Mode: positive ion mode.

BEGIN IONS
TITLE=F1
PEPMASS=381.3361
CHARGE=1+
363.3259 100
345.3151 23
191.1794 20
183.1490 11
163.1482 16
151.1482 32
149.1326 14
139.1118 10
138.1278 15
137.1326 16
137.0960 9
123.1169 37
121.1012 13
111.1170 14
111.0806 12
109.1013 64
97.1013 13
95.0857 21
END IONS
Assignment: Ion C24H45O3+, likely [M+H]+ of C24H44O3; structure open. Estimated probability 0.81. RT = 1266 s.
Annotated peaks: 95.0857 C7H11+ | 97.1013 C7H13+ | 109.1013 C8H13+ | 111.0806 C7H11O+ | 111.1170 C8H15+ | 121.1012 C9H13+ | 123.1169 C9H15+ | 137.0960 C9H13O+ | 137.1326 C10H17+ | 139.1118 C9H15O+ | 149.1326 C11H17+ | 151.1482 C11H19+ | 163.1482 C12H19+ | 191.1794 C14H23+ | 345.3151 C24H41O+ loss of 2 H2O | 363.3259 C24H43O2+ loss of H2O

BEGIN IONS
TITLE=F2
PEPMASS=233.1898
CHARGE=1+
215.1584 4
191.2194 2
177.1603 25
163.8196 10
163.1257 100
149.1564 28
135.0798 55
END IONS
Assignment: Composition C16H25O+; not identified further. This scan alone may not settle the call. Much of the strong signal is not assigned to this ion. RT = 1268 s

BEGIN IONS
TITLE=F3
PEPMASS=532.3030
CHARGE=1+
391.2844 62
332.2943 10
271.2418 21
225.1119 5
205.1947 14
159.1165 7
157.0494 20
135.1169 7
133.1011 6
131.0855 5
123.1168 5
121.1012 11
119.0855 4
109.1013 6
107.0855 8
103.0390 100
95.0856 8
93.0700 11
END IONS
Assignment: Best ion formula, uncertain: C26H47NO8P+. Estimated probability 0.83. RT = 1268 s.
Annotated peaks: 93.0700 C7H9+ | 95.0856 C7H11+ | 103.0390 C4H7O3+ | 107.0855 C8H11+ | 109.1013 C8H13+ | 119.0855 C9H11+ | 121.1012 C9H13+ | 123.1168 C9H15+ | 131.0855 C10H11+ | 133.1011 C10H13+ | 135.1169 C10H15+ | 157.0494 C7H9O4+ | 159.1165 C12H15+ | 205.1947 C15H25+ | 225.1119 C12H17O4+ | 271.2418 C20H31+ | 332.2943 C22H38NO+ | 391.2844 C24H39O4+

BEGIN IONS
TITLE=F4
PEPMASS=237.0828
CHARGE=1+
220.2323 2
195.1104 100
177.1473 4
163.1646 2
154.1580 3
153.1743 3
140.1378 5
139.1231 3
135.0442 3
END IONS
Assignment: Reads as calcium adduct ion (CaC8H21O3S+). This scan alone may not settle the call. Estimated probability 0.91. RT = 1270 s

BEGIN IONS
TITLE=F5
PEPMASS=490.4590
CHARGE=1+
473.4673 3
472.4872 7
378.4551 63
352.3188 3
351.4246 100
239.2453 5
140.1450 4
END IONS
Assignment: Best ion formula, uncertain: C28H56N7+. This scan alone may not settle the call. Much of the strong signal is not assigned to this ion. RT = 1273 s

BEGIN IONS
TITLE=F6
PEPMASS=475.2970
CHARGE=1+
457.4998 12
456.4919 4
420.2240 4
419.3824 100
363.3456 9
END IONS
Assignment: Composition C28H44O4P+; not identified further. This scan alone may not settle the call. Much of the strong signal is not assigned to this ion. RT = 1275 s

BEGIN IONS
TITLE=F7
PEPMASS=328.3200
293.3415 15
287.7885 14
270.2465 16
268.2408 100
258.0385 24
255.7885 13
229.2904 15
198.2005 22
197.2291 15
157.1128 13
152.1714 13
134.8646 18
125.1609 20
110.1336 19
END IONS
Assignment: Composition C20H42NO2+; not identified further. Much of the strong signal is not assigned to this ion. RT = 1275 s

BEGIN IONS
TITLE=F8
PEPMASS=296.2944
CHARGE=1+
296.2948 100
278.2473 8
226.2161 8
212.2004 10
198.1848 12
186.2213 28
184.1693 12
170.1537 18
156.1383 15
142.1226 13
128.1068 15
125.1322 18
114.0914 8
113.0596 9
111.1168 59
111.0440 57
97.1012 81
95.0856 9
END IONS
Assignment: Ion C19H38NO+, likely [M+H]+ of C19H37NO; structure open. Estimated probability 0.92. RT = 1275 s.
Annotated peaks: 95.0856 C7H11+ | 97.1012 C7H13+ | 111.1168 C8H15+ | 114.0914 C6H12NO+ | 125.1322 C9H17+ | 128.1068 C7H14NO+ | 142.1226 C8H16NO+ | 156.1383 C9H18NO+ | 170.1537 C10H20NO+ | 184.1693 C11H22NO+ | 186.2213 C12H28N+ | 198.1848 C12H24NO+ loss of C7H14 | 212.2004 C13H26NO+ loss of C6H12 | 226.2161 C14H28NO+ loss of C5H10 | 296.2948 precursor

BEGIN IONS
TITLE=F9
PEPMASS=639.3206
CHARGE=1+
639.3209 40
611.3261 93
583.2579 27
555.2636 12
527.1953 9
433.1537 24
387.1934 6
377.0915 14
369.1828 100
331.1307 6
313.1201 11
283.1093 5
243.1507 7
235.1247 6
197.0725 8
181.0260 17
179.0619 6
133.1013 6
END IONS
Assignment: Mass differences fit CO to 611.3261, C4H8 to 583.2579. Low-mass fragments fit 133.1013 C10H13+. RT = 1279 s

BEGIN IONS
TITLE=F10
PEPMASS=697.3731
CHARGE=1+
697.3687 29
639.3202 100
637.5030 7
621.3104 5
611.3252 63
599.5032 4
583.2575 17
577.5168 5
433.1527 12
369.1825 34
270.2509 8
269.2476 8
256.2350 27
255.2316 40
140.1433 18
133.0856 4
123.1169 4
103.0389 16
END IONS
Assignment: Low-mass fragments fit 140.1433 C9H18N+, 103.0389 C4H7O3+. RT = 1281 s

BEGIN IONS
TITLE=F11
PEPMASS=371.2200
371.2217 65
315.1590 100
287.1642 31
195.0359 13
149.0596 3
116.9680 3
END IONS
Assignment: Best ion formula, uncertain: C23H31O4+. Estimated probability 0.57. RT = 1282 s.
Annotated peaks: 287.1642 C18H23O3+ loss of C5H8O | 315.1590 C19H23O4+ loss of C4H8 | 371.2217 precursor

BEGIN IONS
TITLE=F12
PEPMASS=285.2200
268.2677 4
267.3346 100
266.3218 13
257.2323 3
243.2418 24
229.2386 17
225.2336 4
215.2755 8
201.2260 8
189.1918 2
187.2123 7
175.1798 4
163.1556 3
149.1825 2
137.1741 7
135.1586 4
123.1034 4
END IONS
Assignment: Best ion formula, uncertain: C20H29O+. This scan alone may not settle the call. Much of the strong signal is not assigned to this ion. RT = 1283 s

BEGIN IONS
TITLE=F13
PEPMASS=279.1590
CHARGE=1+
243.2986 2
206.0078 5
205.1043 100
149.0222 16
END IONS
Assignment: Composition C16H23O4+; not identified further. This scan alone may not settle the call. Much of the strong signal is not assigned to this ion. RT = 1285 s

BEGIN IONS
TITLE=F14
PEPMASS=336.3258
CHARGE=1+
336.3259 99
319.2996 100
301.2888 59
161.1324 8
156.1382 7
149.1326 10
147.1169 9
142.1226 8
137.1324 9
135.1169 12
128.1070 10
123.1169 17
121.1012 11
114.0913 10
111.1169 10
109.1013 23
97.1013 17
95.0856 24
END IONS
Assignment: A weak lead: FA 22:2 amide, C22H41NO, [M+H]+. Estimated probability 0.81. RT = 1285 s.
Annotated peaks: 95.0856 C7H11+ | 97.1013 C7H13+ | 109.1013 C8H13+ | 111.1169 C8H15+ | 114.0913 C6H12NO+ | 121.1012 C9H13+ | 123.1169 C9H15+ | 128.1070 C7H14NO+ | 135.1169 C10H15+ | 137.1324 C10H17+ | 142.1226 C8H16NO+ | 147.1169 C11H15+ | 149.1326 C11H17+ | 156.1382 C9H18NO+ | 161.1324 C12H17+ | 301.2888 C22H37+ loss of H2O + NH3 | 319.2996 C22H39O+ loss of NH3 | 336.3259 precursor

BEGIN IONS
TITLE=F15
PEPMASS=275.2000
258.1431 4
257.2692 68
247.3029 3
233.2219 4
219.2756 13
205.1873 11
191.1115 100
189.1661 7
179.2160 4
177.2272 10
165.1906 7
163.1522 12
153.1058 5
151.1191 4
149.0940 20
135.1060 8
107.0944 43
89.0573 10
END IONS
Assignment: Composition C18H27O2+; not identified further. This scan alone may not settle the call. Much of the strong signal is not assigned to this ion. RT = 1288 s

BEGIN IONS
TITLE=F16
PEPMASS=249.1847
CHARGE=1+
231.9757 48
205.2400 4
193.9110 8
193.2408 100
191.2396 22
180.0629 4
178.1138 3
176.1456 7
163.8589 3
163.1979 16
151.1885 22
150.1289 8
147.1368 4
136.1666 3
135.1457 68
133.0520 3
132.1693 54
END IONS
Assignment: Composition C16H25O2+; not identified further. This scan alone may not settle the call. Much of the strong signal is not assigned to this ion. RT = 1291 s

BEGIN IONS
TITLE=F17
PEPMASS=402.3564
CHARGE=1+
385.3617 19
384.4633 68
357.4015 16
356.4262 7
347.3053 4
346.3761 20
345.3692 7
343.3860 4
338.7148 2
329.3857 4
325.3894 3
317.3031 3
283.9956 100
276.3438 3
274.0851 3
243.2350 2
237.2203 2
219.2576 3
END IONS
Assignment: Best ion formula, uncertain: C23H48NO4+. This scan alone may not settle the call. Much of the strong signal is not assigned to this ion. RT = 1292 s

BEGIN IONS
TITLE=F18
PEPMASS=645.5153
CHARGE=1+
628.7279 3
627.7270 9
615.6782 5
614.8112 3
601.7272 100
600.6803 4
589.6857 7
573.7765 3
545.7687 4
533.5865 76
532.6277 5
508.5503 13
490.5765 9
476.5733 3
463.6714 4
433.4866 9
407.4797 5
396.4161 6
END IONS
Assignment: Likely inorganic or metal-containing ion. Estimated probability 0.65. RT = 1296 s

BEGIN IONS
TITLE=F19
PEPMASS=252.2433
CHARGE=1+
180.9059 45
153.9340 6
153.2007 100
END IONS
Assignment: Composition C15H30N3+; not identified further. This scan alone may not settle the call. Much of the strong signal is not assigned to this ion. RT = 1299 s

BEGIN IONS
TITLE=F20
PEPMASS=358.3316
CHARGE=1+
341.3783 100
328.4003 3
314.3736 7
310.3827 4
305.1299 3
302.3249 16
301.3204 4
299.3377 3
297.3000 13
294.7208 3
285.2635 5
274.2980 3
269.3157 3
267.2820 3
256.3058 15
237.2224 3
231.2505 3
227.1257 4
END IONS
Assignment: Best ion formula, uncertain: C21H44NO3+. This scan alone may not settle the call. Much of the strong signal is not assigned to this ion. RT = 1302 s

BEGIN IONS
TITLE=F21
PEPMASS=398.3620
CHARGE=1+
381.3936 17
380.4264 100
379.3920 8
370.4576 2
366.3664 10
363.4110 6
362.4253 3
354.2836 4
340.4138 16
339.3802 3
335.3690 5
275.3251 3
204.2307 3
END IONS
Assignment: Best ion formula, uncertain: C24H48NO3+. Much of the strong signal is not assigned to this ion. RT = 1303 s

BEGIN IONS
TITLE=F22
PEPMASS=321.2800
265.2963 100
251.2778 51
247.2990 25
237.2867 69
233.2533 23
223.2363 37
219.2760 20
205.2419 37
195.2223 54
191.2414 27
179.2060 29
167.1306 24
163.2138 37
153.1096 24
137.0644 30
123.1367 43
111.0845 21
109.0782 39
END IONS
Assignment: Best ion formula, uncertain: C21H37O2+. This scan alone may not settle the call. RT = 1303 s

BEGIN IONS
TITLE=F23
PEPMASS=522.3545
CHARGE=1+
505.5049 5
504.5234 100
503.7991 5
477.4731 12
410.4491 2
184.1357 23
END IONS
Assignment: Composition C26H53NO7P+; not identified further. This scan alone may not settle the call. Much of the strong signal is not assigned to this ion. RT = 1306 s

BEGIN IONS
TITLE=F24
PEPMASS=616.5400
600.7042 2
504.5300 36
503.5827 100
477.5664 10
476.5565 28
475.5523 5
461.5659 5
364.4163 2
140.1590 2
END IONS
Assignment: Likely inorganic or metal-containing ion. This scan alone may not settle the call. Estimated probability 0.78. RT = 1307 s

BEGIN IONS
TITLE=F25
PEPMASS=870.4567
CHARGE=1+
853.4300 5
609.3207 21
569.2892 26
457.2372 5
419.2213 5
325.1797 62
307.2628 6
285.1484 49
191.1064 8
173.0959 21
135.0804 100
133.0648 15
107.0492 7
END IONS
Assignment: Ion C54H64NO9+, likely [M+NH4]+ of C54H60O9; structure open. Estimated probability 0.82. RT = 1311 s.
Annotated peaks: 107.0492 C7H7O+ | 133.0648 C9H9O+ | 135.0804 C9H11O+ | 173.0959 C12H13O+ | 191.1064 C12H15O2+ | 285.1484 C18H21O3+ | 307.2628 C20H35O2+ | 325.1797 C21H25O3+ | 419.2213 C27H31O4+ | 457.2372 C30H33O4+ | 569.2892 C36H41O6+ | 609.3207 C39H45O6+ | 853.4300 C54H61O9+ loss of NH3
Possible structures for C54H60O9 [M+NH4]+ (probability): CC1(C)c2ccc(cc2)OCC(O)COc2ccc(cc2)C(C)(C)c2ccc(cc2)OCC(O)COc2ccc(cc2)C(C)(C)c2ccc(cc2)OCC(O)COc2ccc1cc2 (16%) | CC(C)(c1ccc(O)cc1)c1ccc(OCC(O)COc2ccc(C(C)(C)c3ccc(OCC(O)COc4ccc(C(C)(C)c5ccc(OCC6CO6)cc5)cc4)cc3)cc2)cc1 (in silico) (6%) | C=C(C)c1ccccc1OCC(O)COc1ccc(C(C)(C)c2ccc(OCC(O)COc3ccc(C(C)(C)c4ccc(OCC(O)COc5ccccc5)cc4)cc3)cc2)cc1 (in silico) (3%) | not listed (75%)

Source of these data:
Organism or sample type: Homo sapiens
MS platform: LTQ Orbitrap Velos
Preparation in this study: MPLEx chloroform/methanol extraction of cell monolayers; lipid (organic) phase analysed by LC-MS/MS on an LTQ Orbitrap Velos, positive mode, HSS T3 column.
Treatment: icMERS-CoV infection
Method: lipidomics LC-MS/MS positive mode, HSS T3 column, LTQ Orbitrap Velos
Material: primary human airway epithelial cells
Time: 24 h
Data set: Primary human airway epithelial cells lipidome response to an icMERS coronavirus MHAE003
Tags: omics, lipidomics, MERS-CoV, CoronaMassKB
